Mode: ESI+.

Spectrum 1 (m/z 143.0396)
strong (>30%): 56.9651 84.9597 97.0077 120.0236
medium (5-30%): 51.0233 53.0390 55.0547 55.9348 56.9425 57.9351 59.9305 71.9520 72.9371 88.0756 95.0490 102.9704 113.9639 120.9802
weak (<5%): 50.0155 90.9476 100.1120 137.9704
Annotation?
Formula: undetermined. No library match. Observed at 521 s.

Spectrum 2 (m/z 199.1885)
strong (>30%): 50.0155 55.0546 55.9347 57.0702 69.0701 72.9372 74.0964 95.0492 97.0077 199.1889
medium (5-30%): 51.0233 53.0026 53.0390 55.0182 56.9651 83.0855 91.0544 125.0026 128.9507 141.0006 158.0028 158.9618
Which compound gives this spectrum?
C12H24NO+; most likely C12H23NO as [M+H]+. No structure assigned. The selected precursor is its M+1 isotope peak. Observed at 522 s.

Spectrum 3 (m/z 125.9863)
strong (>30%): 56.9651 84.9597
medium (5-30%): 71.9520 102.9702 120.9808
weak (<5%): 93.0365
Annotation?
Likely inorganic or metal-containing ion. Observed at 520 s.

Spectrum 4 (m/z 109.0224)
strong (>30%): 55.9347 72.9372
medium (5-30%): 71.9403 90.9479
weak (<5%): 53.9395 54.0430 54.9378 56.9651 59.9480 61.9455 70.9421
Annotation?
Likely inorganic or metal-containing ion. Observed at 519 s.

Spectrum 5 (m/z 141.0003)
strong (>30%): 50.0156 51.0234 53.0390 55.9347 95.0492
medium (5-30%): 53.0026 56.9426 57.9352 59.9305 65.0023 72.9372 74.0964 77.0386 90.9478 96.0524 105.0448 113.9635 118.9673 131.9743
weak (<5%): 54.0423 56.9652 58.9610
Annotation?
The ion is C6H5O2S+. Observed at 520 s.
Assigned peaks: 50.0156 C4H2+•; 51.0234 C4H3+; 53.0026 C3HO+; 53.0390 C4H5+; 65.0023 C4HO+; 77.0386 C6H5+

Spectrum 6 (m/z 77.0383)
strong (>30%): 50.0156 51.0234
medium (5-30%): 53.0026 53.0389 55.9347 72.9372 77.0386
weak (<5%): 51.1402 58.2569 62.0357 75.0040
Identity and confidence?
Best ion formula, uncertain: C6H5+. Observed at 524 s.
Structure candidates for C6H6O [M+H-H2O]+, most likely first: Phenol, Oc1ccccc1: 40%; something else: 60%
Assigned peaks: 50.0156 C4H2+•; 51.0234 C4H3+; 77.0386 precursor

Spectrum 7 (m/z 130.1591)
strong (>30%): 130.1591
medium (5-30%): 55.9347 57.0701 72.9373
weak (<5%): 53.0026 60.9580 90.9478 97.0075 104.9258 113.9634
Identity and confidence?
Best ion formula, uncertain: C8H20N+. Observed at 523 s.

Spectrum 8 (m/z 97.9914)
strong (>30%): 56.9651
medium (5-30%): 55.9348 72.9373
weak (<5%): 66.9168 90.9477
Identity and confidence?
Likely inorganic or metal-containing ion. Observed at 523 s.

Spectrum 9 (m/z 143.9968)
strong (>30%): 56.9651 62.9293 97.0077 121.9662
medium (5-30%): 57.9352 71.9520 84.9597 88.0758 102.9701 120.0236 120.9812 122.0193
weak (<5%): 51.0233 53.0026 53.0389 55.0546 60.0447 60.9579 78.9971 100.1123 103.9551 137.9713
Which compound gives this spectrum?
Likely inorganic or metal-containing ion. Observed at 522 s.

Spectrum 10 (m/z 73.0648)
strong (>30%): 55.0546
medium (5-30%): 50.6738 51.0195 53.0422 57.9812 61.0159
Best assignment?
C4H9O+; most likely C4H8O as [M+H]+. No structure assigned. A better scan would help confirm this. Observed at 523 s.
Structure candidates for C4H8O [M+H]+, most likely first: Tetrahydrofuran, C1CCOC1: 31%; Butanone, CCC(C)=O: 7%; 2-methylpropanal, CC(C)C=O: 5%; Cyclobutanol, OC1CCC1: 3%; something else: 54%
Assigned peaks: 55.0546 C4H7+

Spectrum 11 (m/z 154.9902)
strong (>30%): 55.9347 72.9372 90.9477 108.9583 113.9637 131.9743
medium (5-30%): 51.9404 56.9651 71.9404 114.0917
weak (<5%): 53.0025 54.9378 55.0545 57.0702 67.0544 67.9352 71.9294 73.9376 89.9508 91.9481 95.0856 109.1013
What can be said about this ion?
Likely inorganic or metal-containing ion. Observed at 521 s.

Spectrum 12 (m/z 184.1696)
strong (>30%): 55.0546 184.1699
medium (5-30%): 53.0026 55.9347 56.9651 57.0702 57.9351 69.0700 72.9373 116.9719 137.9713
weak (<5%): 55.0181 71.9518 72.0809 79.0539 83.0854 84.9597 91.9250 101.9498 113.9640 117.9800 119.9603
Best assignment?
C11H22NO+; most likely C11H21NO as [M+H]+. No structure assigned. Observed at 524 s.

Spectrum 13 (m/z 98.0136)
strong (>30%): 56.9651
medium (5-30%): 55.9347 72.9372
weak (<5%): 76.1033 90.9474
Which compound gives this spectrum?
Likely inorganic or metal-containing ion. Observed at 520 s.

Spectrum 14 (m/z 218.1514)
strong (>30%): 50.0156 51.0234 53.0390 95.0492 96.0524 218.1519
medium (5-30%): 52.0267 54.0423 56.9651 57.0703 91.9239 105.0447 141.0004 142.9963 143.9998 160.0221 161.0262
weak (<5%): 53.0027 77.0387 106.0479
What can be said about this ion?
C12H21NNaO+; most likely C12H21NO as [M+Na]+. No structure assigned. Another ion of the same compound would help confirm this. Observed at 525 s.
Assigned peaks: 50.0156 C4H2+•; 51.0234 C4H3+; 53.0390 C4H5+; 57.0703 C4H9+; 77.0387 C6H5+; 95.0492 C6H7O+; 218.1519 precursor

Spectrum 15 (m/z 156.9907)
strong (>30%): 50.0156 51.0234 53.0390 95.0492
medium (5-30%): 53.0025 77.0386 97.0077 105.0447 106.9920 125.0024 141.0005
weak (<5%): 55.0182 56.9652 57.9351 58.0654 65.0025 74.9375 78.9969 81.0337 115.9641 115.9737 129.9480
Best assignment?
Formula: undetermined. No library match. Observed at 521 s.

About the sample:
Organism or sample type: Homo sapiens
MS platform: Q Exactive
Study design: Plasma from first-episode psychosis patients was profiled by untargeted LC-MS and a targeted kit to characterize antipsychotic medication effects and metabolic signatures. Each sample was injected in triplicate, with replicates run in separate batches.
Clinical group: first episode psychosis
Material: plasma
Project: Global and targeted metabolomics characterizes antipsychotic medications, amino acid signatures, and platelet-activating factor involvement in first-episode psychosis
